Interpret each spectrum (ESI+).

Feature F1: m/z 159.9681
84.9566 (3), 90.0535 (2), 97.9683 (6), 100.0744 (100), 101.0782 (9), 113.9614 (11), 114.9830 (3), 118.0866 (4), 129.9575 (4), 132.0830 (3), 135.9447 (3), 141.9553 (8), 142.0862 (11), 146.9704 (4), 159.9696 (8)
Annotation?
Neutral losses: CH2O2 to 113.9614. It comes off at 1.9 min.

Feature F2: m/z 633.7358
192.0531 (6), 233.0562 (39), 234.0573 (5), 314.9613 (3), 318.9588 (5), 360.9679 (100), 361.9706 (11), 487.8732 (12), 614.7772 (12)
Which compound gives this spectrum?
Likely inorganic or metal-containing ion. (p = 0.80). It comes off at 1.0 min.

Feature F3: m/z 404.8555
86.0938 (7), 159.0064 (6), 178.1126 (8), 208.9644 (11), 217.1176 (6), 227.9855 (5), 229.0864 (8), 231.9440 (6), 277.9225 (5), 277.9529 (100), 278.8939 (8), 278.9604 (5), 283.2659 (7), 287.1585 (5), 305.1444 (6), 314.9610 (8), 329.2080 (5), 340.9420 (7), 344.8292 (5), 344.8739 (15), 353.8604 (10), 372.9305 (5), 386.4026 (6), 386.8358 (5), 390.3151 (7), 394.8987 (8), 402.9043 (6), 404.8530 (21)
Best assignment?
Likely inorganic or metal-containing ion. (p = 0.65). It comes off at 1.0 min.

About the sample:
Organism or sample type: Homo sapiens
Acquired on: maXis impact HD
This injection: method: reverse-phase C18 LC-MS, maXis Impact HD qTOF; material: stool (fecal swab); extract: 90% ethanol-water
Study: American Gut Phase 1 - Metabolomics
